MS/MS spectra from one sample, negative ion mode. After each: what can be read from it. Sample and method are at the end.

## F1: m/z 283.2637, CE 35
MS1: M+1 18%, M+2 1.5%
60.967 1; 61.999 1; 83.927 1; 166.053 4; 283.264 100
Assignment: Composition C18H35O2-; not identified further. RT = 1391 s

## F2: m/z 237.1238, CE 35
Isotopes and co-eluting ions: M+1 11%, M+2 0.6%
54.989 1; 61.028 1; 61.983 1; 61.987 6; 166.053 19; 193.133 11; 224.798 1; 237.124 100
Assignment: Ion formula probably C12H17N2O3-. A better scan would help confirm this. RT = 1384 s

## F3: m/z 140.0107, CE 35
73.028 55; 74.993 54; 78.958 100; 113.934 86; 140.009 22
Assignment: Reads as inorganic or metal-containing ion. The spectrum may be mixed. RT = 1402 s

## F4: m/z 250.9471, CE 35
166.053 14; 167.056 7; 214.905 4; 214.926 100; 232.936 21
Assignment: Reads as inorganic or metal-containing ion. RT = 1387 s

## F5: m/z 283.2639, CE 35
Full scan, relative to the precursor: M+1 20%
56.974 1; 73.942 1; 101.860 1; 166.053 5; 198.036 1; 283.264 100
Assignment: Composition C18H35O2-; not identified further. RT = 1365 s

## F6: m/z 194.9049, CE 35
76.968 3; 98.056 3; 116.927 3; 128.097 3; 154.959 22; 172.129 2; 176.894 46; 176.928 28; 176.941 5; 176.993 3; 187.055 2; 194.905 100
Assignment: Reads as inorganic or metal-containing ion. RT = 1368 s

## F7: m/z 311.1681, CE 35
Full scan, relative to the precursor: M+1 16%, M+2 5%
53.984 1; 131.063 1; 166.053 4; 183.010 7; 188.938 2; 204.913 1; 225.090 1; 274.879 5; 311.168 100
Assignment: Likely formula C17H28O3S ([M-H]-, ion C17H27O3S-). RT = 1371 s

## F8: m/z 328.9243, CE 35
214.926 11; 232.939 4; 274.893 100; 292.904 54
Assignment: Reads as inorganic or metal-containing ion. RT = 1374 s

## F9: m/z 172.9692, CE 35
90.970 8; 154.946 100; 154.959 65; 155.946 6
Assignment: Reads as inorganic or metal-containing ion. The spectrum may be mixed. RT = 1361 s

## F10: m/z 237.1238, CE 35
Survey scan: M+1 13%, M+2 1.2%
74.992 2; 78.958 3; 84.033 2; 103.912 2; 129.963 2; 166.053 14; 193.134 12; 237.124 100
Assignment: Ion formula probably C12H17N2O3-. A better scan would help confirm this. RT = 1361 s

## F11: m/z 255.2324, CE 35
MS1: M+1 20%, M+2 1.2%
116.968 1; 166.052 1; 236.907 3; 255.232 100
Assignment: Ion formula probably C16H31O2-. RT = 1395 s

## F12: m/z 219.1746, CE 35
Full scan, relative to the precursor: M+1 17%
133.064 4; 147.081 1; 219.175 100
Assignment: Ion formula probably C15H23O-. RT = 1381 s

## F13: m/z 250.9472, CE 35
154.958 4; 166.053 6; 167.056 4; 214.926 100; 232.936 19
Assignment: Reads as inorganic or metal-containing ion. RT = 1364 s

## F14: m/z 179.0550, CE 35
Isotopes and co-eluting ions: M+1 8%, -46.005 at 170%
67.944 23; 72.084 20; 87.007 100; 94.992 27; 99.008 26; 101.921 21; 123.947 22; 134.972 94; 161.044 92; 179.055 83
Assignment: Composition C6H11O6-; not identified further. RT = 1381 s

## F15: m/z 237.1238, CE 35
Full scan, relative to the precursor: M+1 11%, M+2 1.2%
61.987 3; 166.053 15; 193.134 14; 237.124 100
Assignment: Ion formula probably C12H17N2O3-. A better scan would help confirm this. RT = 1409 s

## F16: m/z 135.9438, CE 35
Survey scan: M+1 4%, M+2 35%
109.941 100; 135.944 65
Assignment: Reads as inorganic or metal-containing ion. A better scan would help confirm this. RT = 1385 s

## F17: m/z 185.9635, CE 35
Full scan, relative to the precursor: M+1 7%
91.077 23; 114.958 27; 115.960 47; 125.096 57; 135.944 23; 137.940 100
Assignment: Reads as inorganic or metal-containing ion. RT = 1388 s

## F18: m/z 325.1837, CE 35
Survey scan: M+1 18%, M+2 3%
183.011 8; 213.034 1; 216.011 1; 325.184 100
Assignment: Likely formula C18H30O3S ([M-H]-, ion C18H29O3S-). RT = 1378 s

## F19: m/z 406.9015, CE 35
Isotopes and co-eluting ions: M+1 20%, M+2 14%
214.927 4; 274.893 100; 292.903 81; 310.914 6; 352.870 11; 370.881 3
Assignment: Reads as inorganic or metal-containing ion. RT = 1381 s

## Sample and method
Organism or sample type: Mus musculus
Instrument: Thermo Q Exactive Orbitrap
Run details: material: fetal brain; genotype: wild type dam; treatment: 13C-glucose infusion of dam for 3 hours; health: normal pregnancy (euglycemic); time: embryonic day 18
Data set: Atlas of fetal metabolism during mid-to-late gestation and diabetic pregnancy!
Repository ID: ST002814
